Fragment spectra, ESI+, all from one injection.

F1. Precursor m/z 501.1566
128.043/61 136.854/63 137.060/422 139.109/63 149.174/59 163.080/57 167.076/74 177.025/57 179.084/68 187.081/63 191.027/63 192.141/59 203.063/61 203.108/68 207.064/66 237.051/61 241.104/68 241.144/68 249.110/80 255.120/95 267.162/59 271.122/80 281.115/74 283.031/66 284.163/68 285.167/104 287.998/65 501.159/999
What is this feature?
Ion formula probably C20H30NaO13+. This scan alone may not settle the call. Estimated probability 0.77. Observed at 2.1 min.
Annotated peaks: 501.159 = C20H30NaO13+ (precursor) | 285.167 = C13H26NaO5+ | 284.163 = C15H24O5+• | 283.031 = C8H11O11+ | 255.120 = C11H20NaO5+ | 249.110 = C12H18NaO4+ | 241.144 = C13H21O4+ | 241.104 = C10H18NaO5+ | 207.064 = C9H12NaO4+ | 139.109 = C7H16NaO+ | 137.060 = C8H9O2+

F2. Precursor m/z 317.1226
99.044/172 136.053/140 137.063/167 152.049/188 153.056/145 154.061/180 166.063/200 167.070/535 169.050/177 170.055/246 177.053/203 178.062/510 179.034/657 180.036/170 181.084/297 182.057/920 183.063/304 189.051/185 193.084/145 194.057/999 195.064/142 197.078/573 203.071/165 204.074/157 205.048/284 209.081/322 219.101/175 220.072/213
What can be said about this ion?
Likely formula C14H20O8 ([M+H]+, ion C14H21O8+). Observed at 2.3 min.

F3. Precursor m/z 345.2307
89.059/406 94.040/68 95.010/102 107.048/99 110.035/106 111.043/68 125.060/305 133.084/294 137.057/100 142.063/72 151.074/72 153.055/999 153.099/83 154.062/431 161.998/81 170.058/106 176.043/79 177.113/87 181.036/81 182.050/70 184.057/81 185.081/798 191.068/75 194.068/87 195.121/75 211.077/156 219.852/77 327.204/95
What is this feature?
Unknown. Observed at 2.3 min.

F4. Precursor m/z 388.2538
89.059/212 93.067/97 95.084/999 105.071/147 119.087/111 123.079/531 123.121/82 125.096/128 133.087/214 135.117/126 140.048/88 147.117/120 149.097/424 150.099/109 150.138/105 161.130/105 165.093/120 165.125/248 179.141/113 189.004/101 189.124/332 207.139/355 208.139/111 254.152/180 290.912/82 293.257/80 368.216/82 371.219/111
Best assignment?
Ion formula probably C16H38NO9+. This scan alone may not settle the call. Observed at 2.4 min.

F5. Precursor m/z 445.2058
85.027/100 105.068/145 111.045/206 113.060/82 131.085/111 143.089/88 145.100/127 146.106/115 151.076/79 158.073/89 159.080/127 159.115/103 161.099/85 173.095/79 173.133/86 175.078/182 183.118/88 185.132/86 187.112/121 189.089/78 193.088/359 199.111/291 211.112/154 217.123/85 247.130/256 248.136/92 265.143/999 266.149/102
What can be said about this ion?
Likely dihydrophaseic acid 4-O-glucoside, CC(C=CC1(O)C2(C)COC1(C)CC(OC1OC(CO)C(O)C(O)C1O)C2)=CC(=O)O or a close isomer (C21H32O10, [M+H]+). This scan alone may not settle the call. Estimated probability 0.77. Observed at 2.5 min.
Annotated peaks: 265.143 = C15H21O4+ | 217.123 = C14H17O2+ | 211.112 = C15H15O+ | 199.111 = C14H15O+ | 187.112 = C13H15O+ | 185.132 = C14H17+ | 173.133 = C13H17+ | 173.095 = C12H13O+ | 159.080 = C11H11O+ | 151.076 = C9H11O2+ | 131.085 = C10H11+ | 113.060 = C6H9O2+ | 111.045 = C6H7O2+
Structure candidates for C21H32O10 [M+H]+, most likely first: dihydrophaseic acid 4-O-glucoside, CC(C=CC1(O)C2(C)COC1(C)CC(OC1OC(CO)C(O)C(O)C1O)C2)=CC(=O)O (0.77) | something else (0.23)

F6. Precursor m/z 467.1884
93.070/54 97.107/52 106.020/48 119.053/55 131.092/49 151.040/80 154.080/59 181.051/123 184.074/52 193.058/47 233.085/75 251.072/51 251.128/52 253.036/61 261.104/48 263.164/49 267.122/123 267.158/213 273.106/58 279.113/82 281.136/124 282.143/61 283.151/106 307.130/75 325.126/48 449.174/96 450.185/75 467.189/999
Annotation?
Ion formula probably C21H32NaO10+. This scan alone may not settle the call. Observed at 2.5 min.

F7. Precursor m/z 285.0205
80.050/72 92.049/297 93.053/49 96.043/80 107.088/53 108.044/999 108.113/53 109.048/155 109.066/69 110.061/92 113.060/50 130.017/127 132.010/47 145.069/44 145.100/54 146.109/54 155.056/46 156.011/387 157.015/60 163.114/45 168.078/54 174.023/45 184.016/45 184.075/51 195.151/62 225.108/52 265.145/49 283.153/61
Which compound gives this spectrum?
[M+H]+ of C10H9ClN4O2S, probably Sulfachloropyridazine, Nc1ccc(S(=O)(=O)Nc2ccc(Cl)nn2)cc1. Class: Benzene and substituted derivatives. Estimated probability 0.85. Observed at 2.6 min.
Annotated peaks: 184.016 = C8H7ClNO2+ | 156.011 = C6H6NO2S+ (*S(=O)(=O)c1ccc(N)cc1) | 155.056 = C5H7N4O2+ | 130.017 = C4H5ClN3+ (*Nc1ccc(Cl)nn1) | 113.060 = C6H9O2+ | 110.061 = C6H8NO+ | 109.066 = C7H9O+ | 108.044 = C6H6NO+ | 92.049 = C6H6N+ (*c1ccc(N)cc1) | 80.050 = C5H6N+
Structure candidates for C10H9ClN4O2S [M+H]+, most likely first: Sulfachloropyridazine, Nc1ccc(S(=O)(=O)Nc2ccc(Cl)nn2)cc1 (0.85) | Sulfaclozine, Nc1ccc(S(=O)(=O)Nc2cncc(Cl)n2)cc1 (0.05) | something else (0.10)

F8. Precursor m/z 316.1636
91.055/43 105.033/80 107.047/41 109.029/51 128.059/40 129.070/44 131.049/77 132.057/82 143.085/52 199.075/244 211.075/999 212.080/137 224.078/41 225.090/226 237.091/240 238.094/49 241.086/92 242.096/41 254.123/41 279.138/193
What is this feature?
Reads as metal adduct ion. Estimated probability 0.55. Observed at 2.8 min.

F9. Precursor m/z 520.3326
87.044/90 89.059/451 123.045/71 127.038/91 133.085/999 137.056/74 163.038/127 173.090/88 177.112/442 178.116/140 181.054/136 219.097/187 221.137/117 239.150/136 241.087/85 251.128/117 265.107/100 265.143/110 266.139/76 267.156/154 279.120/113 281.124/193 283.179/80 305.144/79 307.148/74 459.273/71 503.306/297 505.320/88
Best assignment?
[M+NH4]+ of C22H46O12, probably undecaethylene glycol, OCCOCCOCCOCCOCCOCCOCCOCCOCCOCCOCCO. Estimated probability 0.79. Observed at 2.8 min.
Annotated peaks: 503.306 = C22H47O12+ (NH3 lost) | 281.124 = C11H21O8+ | 266.139 = C14H20NO4+ | 265.143 = C15H21O4+ | 265.107 = C14H17O5+ | 251.128 = C14H19O4+ | 241.087 = C15H13O3+ | 239.150 = C10H23O6+ (*OCCOCCOCCOCCOCCO) | 163.038 = C9H7O3+ | 127.038 = C6H7O3+ | 89.059 = C4H9O2+ (*CCOCCO) | 87.044 = C4H7O2+
Structure candidates for C22H46O12 [M+NH4]+, most likely first: undecaethylene glycol, OCCOCCOCCOCCOCCOCCOCCOCCOCCOCCOCCO (0.79) | something else (0.21)

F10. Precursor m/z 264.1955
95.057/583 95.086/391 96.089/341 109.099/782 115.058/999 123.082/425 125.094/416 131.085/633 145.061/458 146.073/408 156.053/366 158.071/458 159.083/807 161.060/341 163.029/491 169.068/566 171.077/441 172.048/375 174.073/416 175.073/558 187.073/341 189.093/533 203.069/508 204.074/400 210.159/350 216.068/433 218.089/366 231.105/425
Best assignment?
Ion formula probably C16H26NO2+. Much of the strong signal is not assigned to this ion. Observed at 2.8 min.

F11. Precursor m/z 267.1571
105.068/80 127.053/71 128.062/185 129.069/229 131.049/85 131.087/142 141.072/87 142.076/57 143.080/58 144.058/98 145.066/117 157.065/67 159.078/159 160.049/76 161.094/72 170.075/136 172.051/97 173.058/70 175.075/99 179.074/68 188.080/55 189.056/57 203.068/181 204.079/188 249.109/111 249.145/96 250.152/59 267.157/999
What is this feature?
Not annotated. Observed at 2.9 min.

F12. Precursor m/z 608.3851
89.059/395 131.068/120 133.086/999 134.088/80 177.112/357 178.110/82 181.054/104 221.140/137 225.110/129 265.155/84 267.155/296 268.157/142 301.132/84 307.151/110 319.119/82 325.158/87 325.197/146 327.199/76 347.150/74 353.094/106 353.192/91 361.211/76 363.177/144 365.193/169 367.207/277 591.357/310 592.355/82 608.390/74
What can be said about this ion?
[M+NH4]+ of C26H54O14, probably HO-PEG13-OH, OCCOCCOCCOCCOCCOCCOCCOCCOCCOCCOCCOCCOCCO. Class: Organooxygen compounds. Estimated probability 0.89. Observed at 3.0 min.
Annotated peaks: 608.390 = C26H58NO14+ (precursor) | 592.355 = C25H54NO14+ (CH4 lost) | 591.357 = C26H55O14+ (NH3 lost) | 353.094 = C9H21O14+ | 325.197 = C25H25+ | 319.119 = C17H19O6+ | 221.140 = C10H21O5+ (*CCOCCOCCOCCOCCO) | 89.059 = C4H9O2+ (*CCOCCO)
Structure candidates for C26H54O14 [M+NH4]+, most likely first: HO-PEG13-OH, OCCOCCOCCOCCOCCOCCOCCOCCOCCOCCOCCOCCOCCO (0.89) | something else (0.11)

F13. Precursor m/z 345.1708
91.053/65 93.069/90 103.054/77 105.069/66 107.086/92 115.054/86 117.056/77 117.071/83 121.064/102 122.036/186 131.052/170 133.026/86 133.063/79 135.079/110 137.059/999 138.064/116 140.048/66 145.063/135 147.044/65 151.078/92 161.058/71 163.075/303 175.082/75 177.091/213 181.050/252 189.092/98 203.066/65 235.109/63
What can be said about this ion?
The ion is C20H25O5+. Estimated probability 1.00. Observed at 3.0 min.
Annotated peaks: 189.092 = C12H13O2+ | 181.050 = C9H9O4+ | 177.091 = C11H13O2+ | 163.075 = C10H11O2+ | 137.059 = C8H9O2+ | 135.079 = C9H11O+ | 122.036 = C7H6O2+• | 121.064 = C8H9O+ | 115.054 = C9H7+ | 107.086 = C8H11+ | 105.069 = C8H9+ | 103.054 = C8H7+ | 93.069 = C7H9+ | 91.053 = C7H7+
Structure candidates, most likely first: Secoisolariciresinol, COc1cc(CC(CO)C(CO)Cc2ccc(O)c(OC)c2)ccc1O as [M+H-H2O]+ (0.28) | 3,4-Divanillyltetrahydrofuran, COc1cc(CC2COCC2Cc2ccc(O)c(OC)c2)ccc1O as [M+H]+ (0.09) | COc1cc(CCC(O)CC(=O)CCc2ccc(O)cc2)ccc1O as [M+H]+ (0.06) | C=C(Cc1ccc(O)c(OC)c1)C(CO)Cc1ccc(O)c(OC)c1 as [M+H]+ (0.03) | something else (0.54)

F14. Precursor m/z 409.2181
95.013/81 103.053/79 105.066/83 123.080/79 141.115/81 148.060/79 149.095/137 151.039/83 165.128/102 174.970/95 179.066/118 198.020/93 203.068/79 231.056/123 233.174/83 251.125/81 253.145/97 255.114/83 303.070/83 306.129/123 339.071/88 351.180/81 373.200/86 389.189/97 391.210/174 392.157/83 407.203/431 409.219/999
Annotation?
By mass alone: 165.128 C11H17O+, 95.013 C5H3O2+. Observed at 3.1 min.

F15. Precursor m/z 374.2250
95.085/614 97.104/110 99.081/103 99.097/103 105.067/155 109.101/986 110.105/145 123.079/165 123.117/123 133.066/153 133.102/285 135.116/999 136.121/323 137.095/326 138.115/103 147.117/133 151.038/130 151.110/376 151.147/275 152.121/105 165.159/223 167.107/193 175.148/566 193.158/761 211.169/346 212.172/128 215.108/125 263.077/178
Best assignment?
By mass alone: 147.117 C11H15+, 123.117 C9H15+, 109.101 C8H13+, 95.085 C7H11+. Observed at 3.1 min.

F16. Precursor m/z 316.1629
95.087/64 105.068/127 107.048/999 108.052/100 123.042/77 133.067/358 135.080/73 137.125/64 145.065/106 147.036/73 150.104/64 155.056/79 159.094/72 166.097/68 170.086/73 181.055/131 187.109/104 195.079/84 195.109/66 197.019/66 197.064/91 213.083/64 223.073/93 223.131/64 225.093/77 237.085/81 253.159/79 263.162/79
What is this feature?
By mass alone: 166.097 C8H12N3O+, 95.087 C7H11+. Observed at 3.2 min.

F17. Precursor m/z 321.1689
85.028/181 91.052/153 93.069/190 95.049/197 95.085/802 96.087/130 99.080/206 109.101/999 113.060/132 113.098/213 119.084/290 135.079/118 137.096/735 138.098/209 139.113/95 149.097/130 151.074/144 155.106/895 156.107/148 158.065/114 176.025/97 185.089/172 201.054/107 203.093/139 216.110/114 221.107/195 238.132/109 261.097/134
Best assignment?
Ion formula probably C18H25O5+. Estimated probability 0.55. Observed at 3.5 min.
Annotated peaks: 203.093 = C9H15O5+ | 155.106 = C9H15O2+ | 149.097 = C10H13O+ | 137.096 = C9H13O+ | 113.060 = C6H9O2+ | 109.101 = C8H13+ | 99.080 = C6H11O+ | 95.085 = C7H11+ | 95.049 = C6H7O+ | 85.028 = C4H5O2+

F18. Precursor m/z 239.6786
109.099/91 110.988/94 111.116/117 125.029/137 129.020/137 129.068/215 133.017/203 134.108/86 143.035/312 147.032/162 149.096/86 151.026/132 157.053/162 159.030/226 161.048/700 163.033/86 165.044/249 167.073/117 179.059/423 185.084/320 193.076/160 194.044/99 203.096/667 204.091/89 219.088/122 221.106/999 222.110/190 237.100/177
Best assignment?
Unassigned. Observed at 3.6 min.

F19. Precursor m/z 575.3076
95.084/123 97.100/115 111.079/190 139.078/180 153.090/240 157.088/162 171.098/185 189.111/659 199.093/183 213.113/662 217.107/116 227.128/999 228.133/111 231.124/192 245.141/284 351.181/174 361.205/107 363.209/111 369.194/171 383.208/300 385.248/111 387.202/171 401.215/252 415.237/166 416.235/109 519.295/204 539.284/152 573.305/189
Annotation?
Ion formula probably C28H47O12+. Observed at 4.9 min.
Annotated peaks: 539.284 = C28H43O10+ (2 H2O lost) | 401.215 = C20H33O8+ | 387.202 = C19H31O8+ | 383.208 = C20H31O7+ | 351.181 = C19H27O6+ | 231.124 = C11H19O5+ | 227.128 = C12H19O4+ | 217.107 = C10H17O5+ | 213.113 = C11H17O4+ | 189.111 = C9H17O4+ | 153.090 = C9H13O2+

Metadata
Organism or sample type: Homo sapiens
Instrument: maXis
Preparation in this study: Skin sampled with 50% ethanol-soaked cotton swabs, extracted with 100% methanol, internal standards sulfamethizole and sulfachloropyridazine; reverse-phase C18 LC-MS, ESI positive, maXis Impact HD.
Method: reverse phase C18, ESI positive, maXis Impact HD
Time: lab visit
Treatment: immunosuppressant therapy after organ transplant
Side: Right
Extract: methanol 100%
Material: hand skin swab
Clinical group: transplant recipients, chronic illness
Title: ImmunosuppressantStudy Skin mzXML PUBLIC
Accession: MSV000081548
